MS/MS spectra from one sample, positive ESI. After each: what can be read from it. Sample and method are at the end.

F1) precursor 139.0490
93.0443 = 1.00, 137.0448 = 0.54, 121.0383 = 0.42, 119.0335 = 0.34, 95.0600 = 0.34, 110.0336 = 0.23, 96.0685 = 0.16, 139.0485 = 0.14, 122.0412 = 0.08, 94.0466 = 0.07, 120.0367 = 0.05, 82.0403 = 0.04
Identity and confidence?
[M+H]+ of C6H6N2O2, probably Urocanic acid, O=C(O)C=Cc1cnc[nH]1. RT 0.3 min.
Structure candidates for C6H6N2O2 [M+H]+, most likely first: 0.83 Urocanic acid, O=C(O)C=Cc1cnc[nH]1; 0.06 2-(1H-pyrimidin-6-ylidene)acetic acid, O=C(O)C=C1C=CN=CN1; 0.11 none of these
Assigned peaks: 93.0443 C5H5N2+ (loss of CH2O2); 95.0600 C5H7N2+ (loss of CO2); 121.0383 C6H5N2O+ (loss of H2O)

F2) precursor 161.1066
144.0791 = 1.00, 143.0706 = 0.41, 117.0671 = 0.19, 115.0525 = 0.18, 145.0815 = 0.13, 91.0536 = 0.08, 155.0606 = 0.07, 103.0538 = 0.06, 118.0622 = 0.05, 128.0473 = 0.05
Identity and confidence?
[M+H]+ of C10H12N2, probably Tryptamine, NCCc1c[nH]c2ccccc12. RT 1.2 min.
Structure candidates for C10H12N2 [M+H]+, most likely first: 0.83 Tryptamine, NCCc1c[nH]c2ccccc12; 0.17 none of these
Assigned peaks: 91.0536 C7H7+ (loss of C3H6N2); 103.0538 C8H7+ (loss of C2H6N2); 115.0525 C9H7+ (loss of CH6N2); 144.0791 C10H10N+ (loss of NH3)

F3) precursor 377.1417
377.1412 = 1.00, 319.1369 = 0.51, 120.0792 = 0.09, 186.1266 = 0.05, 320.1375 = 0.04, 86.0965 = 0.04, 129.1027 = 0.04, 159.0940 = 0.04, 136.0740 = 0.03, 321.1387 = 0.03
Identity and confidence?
Tentatively Riboflavin, Cc1cc2nc3c(=O)[nH]c(=O)nc-3n(CC(O)C(O)C(O)CO)c2cc1C (C17H20N4O6, [M+H]+). This scan alone may not settle the call. RT 2.7 min.
Structure candidates for C17H20N4O6 [M+H]+, most likely first: 0.53 Riboflavin, Cc1cc2nc3c(=O)[nH]c(=O)nc-3n(CC(O)C(O)C(O)CO)c2cc1C; 0.47 none of these
Assigned peaks: 86.0965 C5H12N+; 120.0792 C8H10N+; 129.1027 C6H13N2O+; 136.0740 C8H10NO+; 186.1266 C13H16N+; 319.1369 C15H19N4O4+ (loss of C2H2O2); 377.1412 precursor

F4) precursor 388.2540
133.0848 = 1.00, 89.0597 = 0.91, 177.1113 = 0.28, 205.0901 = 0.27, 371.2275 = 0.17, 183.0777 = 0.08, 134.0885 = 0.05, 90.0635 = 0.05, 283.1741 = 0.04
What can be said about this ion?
[M+NH4]+ of C16H34O9, probably Octaethylene glycol, OCCOCCOCCOCCOCCOCCOCCOCCO. RT 2.8 min.
Structure candidates for C16H34O9 [M+NH4]+, most likely first: 0.88 Octaethylene glycol, OCCOCCOCCOCCOCCOCCOCCOCCO; 0.12 none of these
Assigned peaks: 89.0597 C4H9O2+; 133.0848 C6H13O3+; 177.1113 C8H17O4+; 183.0777 C13H11O+; 283.1741 C12H27O7+; 371.2275 C16H35O9+ (loss of NH3)

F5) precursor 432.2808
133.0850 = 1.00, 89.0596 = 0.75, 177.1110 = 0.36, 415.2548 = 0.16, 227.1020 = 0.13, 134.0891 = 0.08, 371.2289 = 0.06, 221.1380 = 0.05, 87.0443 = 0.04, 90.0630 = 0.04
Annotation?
[M+NH4]+ of C18H38O10, probably Nonaethylene glycol, OCCOCCOCCOCCOCCOCCOCCOCCOCCO. RT 3.0 min.
Structure candidates for C18H38O10 [M+NH4]+, most likely first: 0.87 Nonaethylene glycol, OCCOCCOCCOCCOCCOCCOCCOCCOCCO; 0.13 none of these
Assigned peaks: 87.0443 C4H7O2+; 89.0596 C4H9O2+; 133.0850 C6H13O3+; 177.1110 C8H17O4+; 221.1380 C10H21O5+

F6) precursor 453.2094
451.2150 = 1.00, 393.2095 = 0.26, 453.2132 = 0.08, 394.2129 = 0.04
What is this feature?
The ion is C18H38KO10+. This ion alone may not settle the call. Some main peaks are unassigned, so the spectrum may be mixed. RT 3.0 min.

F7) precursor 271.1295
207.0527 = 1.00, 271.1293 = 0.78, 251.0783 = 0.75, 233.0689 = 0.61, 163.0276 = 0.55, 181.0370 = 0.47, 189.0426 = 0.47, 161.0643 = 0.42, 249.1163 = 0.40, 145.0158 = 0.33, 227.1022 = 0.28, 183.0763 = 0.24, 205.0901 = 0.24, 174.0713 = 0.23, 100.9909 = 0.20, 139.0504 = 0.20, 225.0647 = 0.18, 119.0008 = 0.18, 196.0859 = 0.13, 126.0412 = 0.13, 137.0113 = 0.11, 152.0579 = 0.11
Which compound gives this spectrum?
Likely calcium adduct ion: CaC9H24N2O3Na+. RT 3.2 min.

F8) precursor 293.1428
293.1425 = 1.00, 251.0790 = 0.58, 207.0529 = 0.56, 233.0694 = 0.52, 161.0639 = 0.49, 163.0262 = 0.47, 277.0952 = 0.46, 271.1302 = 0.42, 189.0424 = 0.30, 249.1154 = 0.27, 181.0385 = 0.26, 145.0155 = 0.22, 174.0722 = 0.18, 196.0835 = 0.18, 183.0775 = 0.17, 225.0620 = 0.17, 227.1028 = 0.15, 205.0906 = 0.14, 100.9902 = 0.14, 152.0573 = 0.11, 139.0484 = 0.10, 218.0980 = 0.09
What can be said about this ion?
Likely calcium adduct ion: CaC15H25O3+. RT 3.3 min.

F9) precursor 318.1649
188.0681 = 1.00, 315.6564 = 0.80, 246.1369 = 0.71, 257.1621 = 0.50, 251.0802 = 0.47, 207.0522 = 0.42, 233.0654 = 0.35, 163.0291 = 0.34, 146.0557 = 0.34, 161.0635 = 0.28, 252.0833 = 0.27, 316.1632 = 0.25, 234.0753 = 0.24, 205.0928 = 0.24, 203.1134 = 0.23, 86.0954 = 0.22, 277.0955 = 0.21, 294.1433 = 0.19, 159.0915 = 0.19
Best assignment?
Best ion formula, uncertain: C13H24N3O6+. This spectrum alone may not be enough to confirm it. RT 3.4 min.

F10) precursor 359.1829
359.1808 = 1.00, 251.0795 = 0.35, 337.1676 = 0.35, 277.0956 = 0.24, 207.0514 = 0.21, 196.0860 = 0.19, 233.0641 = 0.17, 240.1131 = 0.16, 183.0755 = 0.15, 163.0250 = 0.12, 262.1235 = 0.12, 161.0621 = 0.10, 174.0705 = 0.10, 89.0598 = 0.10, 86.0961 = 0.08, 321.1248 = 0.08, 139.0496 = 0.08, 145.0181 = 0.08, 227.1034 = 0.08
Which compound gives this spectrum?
Small ions: 89.0598 C4H9O2+, 86.0961 C5H12N+. No confident formula. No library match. RT 3.5 min.

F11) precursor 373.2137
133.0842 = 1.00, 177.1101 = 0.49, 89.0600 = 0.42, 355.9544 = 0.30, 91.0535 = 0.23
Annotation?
Small ions: 91.0535 C7H7+, 89.0600 C4H9O2+. Formula candidates: C19H34O5P+ 0.10. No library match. RT 3.6 min.

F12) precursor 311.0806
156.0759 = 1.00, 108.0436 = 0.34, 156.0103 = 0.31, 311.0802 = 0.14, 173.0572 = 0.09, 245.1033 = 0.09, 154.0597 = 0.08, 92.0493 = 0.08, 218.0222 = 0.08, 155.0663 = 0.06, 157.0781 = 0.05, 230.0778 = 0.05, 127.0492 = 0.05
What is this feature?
[M+H]+ of C12H14N4O4S, probably Sulfadimethoxine, COc1cc(NS(=O)(=O)c2ccc(N)cc2)nc(OC)n1. RT 3.9 min.
Structure candidates for C12H14N4O4S [M+H]+, most likely first: 0.78 Sulfadimethoxine, COc1cc(NS(=O)(=O)c2ccc(N)cc2)nc(OC)n1; 0.09 sulphamoprine, COc1cc(OC)nc(NS(=O)(=O)c2ccc(N)cc2)n1; 0.05 Sulfadoxine, COc1ncnc(NS(=O)(=O)c2ccc(N)cc2)c1OC; 0.08 none of these
Assigned peaks: 92.0493 C6H6N+; 108.0436 C6H6NO+; 127.0492 C5H7N2O2+; 154.0597 C6H8N3O2+; 156.0103 C6H6NO2S+; 156.0759 C6H10N3O2+; 218.0222 C6H8N3O4S+ (loss of C6H7N); 245.1033 C12H13N4O2+ (loss of H2O2S); 311.0802 precursor

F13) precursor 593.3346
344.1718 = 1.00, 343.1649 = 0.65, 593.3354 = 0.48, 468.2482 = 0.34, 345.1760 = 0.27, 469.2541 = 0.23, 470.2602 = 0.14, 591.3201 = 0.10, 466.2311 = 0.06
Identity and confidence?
Ion C33H45N4O6+, likely [M+H]+ of C33H44N4O6; structure open. RT 4.1 min.
Structure candidates for C33H44N4O6 [M+H]+, most likely first: 0.12 CCC1=C(C)C(=O)NC1CC1=NC(=Cc2[nH]c(CC3NC(=O)C(CC)C3C)c(C)c2CCC(=O)O)C(CCC(=O)O)=C1C (in silico); 0.04 CCC=C(C)C(Cc1[nH]c(C=C2N=C(CC3NC(=O)C(C)=C3CC)C(C)=C2CCC(=O)O)c(CCC(=O)O)c1C)NC=O; 0.84 none of these
Assigned peaks: 344.1718 C22H22N3O+; 469.2541 C28H37O6+; 470.2602 C26H36N3O5+; 593.3354 precursor

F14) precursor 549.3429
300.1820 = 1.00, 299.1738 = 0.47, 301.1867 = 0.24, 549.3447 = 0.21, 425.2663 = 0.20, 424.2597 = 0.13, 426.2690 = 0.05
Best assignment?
Ion C32H45N4O4+, likely [M+H]+ of C32H44N4O4; structure open. This scan alone may not settle the call. RT 4.6 min.
Assigned peaks: 299.1738 C18H23N2O2+; 425.2663 C27H37O4+; 549.3447 precursor

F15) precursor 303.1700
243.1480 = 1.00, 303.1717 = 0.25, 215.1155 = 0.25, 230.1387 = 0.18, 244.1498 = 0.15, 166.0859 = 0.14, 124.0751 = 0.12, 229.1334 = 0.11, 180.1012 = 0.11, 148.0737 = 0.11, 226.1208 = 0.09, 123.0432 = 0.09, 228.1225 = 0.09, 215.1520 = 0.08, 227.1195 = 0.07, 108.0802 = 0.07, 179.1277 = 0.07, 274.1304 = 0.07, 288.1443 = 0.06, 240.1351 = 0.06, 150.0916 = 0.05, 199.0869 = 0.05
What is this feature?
[M+H]+ of C17H22N2O3; a weak lead is CCC1=C(C)C(=O)NC1=Cc1[nH]c(C)c(CCC(=O)O)c1C or something close to it. RT 4.8 min.
Structure candidates for C17H22N2O3 [M+H]+, most likely first: 0.20 CCC1=C(C)C(=O)NC1=Cc1[nH]c(C)c(CCC(=O)O)c1C; 0.04 CCC1=C(CC)C(=Cc2[nH]cc(CCC(=O)O)c2C)NC1=O; 0.03 CCC1=C(C)C(=O)NC1=Cc1cc(C)c(CCCC(=O)O)[nH]1; 0.73 none of these
Assigned peaks: 108.0802 C7H10N+; 123.0432 C7H7O2+; 124.0751 C7H10NO+; 148.0737 C9H10NO+; 150.0916 C9H12NO+; 166.0859 C9H12NO2+; 180.1012 C10H14NO2+; 199.0869 C12H11N2O+; 215.1155 C13H15N2O+ (loss of C4H8O2); 215.1520 C14H19N2+ (loss of C3H4O3); 226.1208 C15H16NO+ (loss of C2H7NO2); 229.1334 C14H17N2O+ (loss of C3H6O2); 240.1351 C16H18NO+ (loss of CH5NO2); 243.1480 C15H19N2O+ (loss of C2H4O2); 303.1717 precursor

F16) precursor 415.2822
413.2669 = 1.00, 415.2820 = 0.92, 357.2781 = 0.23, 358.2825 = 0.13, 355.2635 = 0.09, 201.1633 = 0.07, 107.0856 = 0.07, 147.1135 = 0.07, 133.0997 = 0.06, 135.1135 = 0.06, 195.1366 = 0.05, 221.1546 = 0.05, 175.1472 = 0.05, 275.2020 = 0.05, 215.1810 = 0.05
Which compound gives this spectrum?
The ion is C24H40NaO4+. RT 6.0 min.

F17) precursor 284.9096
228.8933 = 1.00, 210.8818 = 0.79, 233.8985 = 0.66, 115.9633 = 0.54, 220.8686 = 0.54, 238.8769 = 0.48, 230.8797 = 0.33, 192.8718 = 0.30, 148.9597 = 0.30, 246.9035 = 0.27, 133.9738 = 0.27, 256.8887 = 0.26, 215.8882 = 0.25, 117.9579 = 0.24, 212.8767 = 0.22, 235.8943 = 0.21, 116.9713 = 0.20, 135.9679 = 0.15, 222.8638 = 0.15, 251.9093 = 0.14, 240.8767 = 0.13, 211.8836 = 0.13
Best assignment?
Reads as inorganic or metal-containing ion. RT 11.1 min.

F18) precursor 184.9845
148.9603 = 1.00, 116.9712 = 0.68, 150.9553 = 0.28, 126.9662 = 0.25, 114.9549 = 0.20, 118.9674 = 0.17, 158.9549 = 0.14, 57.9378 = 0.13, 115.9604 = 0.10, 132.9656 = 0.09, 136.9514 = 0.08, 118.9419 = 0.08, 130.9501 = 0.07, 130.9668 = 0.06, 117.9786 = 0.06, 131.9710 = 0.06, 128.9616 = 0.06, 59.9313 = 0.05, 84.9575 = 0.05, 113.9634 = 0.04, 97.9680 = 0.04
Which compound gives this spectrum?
Reads as inorganic or metal-containing ion. RT 12.3 min.

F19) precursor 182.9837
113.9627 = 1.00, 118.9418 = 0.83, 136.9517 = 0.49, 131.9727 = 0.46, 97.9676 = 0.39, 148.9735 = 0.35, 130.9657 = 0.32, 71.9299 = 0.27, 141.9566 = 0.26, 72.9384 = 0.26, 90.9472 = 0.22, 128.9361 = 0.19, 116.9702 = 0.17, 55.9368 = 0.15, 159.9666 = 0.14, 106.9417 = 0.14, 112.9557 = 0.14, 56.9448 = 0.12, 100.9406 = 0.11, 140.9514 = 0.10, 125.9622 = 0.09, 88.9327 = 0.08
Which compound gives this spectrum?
Reads as inorganic or metal-containing ion. RT 12.5 min.

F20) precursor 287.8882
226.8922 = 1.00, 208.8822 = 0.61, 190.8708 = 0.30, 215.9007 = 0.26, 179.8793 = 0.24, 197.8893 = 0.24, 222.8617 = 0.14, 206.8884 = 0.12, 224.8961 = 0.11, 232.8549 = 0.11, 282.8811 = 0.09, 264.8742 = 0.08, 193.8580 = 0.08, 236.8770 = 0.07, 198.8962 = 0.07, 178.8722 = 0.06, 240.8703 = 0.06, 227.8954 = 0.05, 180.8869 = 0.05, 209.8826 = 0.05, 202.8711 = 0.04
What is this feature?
Reads as inorganic or metal-containing ion. RT 12.5 min.

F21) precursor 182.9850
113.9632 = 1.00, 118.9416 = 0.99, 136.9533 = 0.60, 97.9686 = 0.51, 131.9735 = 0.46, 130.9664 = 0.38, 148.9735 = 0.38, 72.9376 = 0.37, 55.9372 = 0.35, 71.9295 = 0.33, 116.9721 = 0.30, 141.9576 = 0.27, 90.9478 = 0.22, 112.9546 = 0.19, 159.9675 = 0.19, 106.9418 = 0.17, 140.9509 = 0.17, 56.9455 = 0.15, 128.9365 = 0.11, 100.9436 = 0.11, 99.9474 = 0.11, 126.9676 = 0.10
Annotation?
Reads as inorganic or metal-containing ion. RT 12.5 min.

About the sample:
Species: Homo sapiens
Instrument: impact
This injection: clinical group: Crohn's disease; material: feces; treatment: surgery (ileocolonic resection or colectomy)
Title: SEED Grants - IBD Fecal
Tags: GNPS, IBD, Fecal, Metabolomics
Accession: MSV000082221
